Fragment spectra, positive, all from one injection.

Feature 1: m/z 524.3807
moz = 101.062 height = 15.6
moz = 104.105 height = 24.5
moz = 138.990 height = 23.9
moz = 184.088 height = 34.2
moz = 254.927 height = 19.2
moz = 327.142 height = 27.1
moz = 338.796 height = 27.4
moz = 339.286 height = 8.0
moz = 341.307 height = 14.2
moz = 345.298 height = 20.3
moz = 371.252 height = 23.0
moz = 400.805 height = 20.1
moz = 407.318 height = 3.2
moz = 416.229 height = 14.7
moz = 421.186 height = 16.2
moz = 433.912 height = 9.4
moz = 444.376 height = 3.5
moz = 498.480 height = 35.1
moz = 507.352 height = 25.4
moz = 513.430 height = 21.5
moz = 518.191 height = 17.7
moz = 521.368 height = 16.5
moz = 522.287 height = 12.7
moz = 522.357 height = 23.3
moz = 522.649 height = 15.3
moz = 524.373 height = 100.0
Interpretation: Ion formula probably C26H55NO7P+. This scan alone may not settle the call. Retention time: 7.4 min.

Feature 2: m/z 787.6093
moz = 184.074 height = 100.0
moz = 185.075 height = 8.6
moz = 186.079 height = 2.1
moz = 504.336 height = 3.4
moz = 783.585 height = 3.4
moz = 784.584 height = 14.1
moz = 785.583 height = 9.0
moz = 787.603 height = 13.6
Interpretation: Ion formula probably C44H85NO8P+. What was isolated is the M+1 isotope of that ion. (p = 0.73). Retention time: 7.5 min.

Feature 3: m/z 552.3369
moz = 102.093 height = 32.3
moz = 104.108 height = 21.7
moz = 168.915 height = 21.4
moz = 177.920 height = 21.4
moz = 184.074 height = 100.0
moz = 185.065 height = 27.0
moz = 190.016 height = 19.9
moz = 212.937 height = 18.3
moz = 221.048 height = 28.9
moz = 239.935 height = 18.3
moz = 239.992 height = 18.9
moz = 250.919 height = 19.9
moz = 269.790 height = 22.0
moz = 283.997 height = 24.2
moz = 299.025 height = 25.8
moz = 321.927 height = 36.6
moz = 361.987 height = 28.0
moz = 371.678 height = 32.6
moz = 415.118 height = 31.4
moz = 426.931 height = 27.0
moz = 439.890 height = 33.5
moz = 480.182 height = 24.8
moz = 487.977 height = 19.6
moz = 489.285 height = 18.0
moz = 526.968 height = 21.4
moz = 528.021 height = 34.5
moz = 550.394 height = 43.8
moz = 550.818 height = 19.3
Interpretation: Small ions: 104.108 C5H14NO+, 102.093 C5H12NO+. Commonly read as 104.108 (choline), though other structures fit. Retention time: 6.7 min.

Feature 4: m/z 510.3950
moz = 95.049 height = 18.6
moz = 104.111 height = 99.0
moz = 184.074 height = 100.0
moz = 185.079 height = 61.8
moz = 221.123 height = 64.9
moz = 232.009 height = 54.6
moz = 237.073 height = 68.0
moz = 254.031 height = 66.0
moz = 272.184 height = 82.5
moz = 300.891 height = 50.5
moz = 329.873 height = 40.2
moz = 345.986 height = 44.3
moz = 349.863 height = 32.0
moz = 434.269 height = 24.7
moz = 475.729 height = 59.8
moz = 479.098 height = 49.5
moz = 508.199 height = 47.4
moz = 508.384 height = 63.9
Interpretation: Ion formula probably C26H57NO6P+. Retention time: 7.1 min.

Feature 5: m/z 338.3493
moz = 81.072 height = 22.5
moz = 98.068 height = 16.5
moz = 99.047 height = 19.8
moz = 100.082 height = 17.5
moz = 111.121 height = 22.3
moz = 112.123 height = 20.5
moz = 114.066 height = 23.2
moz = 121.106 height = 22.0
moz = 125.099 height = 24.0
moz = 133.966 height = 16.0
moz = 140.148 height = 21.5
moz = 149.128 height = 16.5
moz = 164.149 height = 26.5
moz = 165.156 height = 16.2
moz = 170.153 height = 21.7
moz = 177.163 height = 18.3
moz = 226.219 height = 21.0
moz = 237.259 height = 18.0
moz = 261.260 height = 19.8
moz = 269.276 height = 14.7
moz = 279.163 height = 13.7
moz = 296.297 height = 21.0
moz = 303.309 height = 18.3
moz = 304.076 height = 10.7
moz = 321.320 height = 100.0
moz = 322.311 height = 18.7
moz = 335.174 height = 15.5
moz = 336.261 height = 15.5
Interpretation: Mass differences fit NH3 to 321.320, H2O + NH3 to 303.309. Retention time: 8.3 min.

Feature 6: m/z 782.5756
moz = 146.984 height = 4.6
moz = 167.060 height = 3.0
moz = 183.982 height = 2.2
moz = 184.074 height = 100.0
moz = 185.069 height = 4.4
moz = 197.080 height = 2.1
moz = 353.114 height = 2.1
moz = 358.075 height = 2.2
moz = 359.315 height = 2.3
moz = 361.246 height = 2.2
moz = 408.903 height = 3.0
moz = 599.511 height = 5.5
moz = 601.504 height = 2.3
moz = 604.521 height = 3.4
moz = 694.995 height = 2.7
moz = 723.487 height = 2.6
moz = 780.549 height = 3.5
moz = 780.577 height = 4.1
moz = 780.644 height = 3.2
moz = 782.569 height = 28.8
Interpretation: Probably PC 36:4, C44H80NO8P, as [M+H]+. (p = 0.72). Retention time: 8.4 min.
Peak assignments: 782.569 = C44H81NO8P+ precursor | 599.511 = C39H67O4+ loss of C5H14NO4P | 184.074 = C5H15NO4P+ | 146.984 = C4H4O4P+

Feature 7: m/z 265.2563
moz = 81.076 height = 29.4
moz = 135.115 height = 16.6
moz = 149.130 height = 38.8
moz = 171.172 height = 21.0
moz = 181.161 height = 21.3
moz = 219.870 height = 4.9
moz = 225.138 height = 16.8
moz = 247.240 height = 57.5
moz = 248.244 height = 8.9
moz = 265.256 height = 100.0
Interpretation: Ion formula probably C18H33O+. Retention time: 7.5 min.

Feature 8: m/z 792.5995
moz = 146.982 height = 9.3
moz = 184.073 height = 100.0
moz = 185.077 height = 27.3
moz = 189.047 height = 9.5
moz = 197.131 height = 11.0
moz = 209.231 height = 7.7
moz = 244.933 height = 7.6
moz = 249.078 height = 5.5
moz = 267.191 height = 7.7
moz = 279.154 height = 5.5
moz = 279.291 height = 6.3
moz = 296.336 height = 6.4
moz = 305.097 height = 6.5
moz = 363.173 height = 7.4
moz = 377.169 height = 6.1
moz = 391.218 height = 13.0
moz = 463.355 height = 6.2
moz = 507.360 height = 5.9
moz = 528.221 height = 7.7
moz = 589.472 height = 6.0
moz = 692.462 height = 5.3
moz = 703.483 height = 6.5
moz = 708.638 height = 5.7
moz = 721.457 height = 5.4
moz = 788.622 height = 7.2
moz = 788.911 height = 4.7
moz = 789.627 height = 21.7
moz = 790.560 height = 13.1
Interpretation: A weak lead: PC O-38:6, C46H82NO7P, [M+H]+. (p = 0.58). Retention time: 8.4 min.
Peak assignments: 692.462 = C39H67NO7P+ loss of C7H16 | 507.360 = C30H52O4P+ | 463.355 = C25H52O5P+ | 197.131 = C8H22O3P+ | 184.073 = C5H15NO4P+

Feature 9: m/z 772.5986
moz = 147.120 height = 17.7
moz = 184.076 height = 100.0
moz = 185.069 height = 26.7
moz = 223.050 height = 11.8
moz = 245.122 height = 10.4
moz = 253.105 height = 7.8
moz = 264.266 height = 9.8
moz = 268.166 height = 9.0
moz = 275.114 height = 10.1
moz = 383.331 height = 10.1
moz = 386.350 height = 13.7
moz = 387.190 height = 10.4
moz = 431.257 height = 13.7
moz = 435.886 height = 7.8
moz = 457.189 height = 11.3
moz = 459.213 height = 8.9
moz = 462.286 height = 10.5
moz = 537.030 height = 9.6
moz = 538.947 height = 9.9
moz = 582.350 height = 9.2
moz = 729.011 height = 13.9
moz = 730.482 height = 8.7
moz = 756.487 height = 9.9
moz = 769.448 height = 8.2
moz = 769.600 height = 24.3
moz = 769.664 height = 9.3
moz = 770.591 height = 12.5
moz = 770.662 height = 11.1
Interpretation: Ion formula probably C43H83NO8P+. Retention time: 8.3 min.
Peak assignments: 431.257 = C22H40O6P+ | 383.331 = C27H43O+ | 268.166 = C11H27NO4P+ | 253.105 = C20H13+ | 184.076 = C12H10NO+

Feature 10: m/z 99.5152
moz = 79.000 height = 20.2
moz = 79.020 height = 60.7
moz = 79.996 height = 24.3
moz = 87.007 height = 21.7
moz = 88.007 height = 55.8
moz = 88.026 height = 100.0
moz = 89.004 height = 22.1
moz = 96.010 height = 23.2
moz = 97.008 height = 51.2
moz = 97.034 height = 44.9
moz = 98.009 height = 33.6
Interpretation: Not annotated. Retention time: 10.0 min.

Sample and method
Organism: Homo sapiens
Acquired on: maXis
Preparation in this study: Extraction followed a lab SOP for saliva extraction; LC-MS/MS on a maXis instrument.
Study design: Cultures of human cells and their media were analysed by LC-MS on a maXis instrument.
Material: cell culture
Method: maXis
Study: Human cell cultures
Tags: cell cultures, media
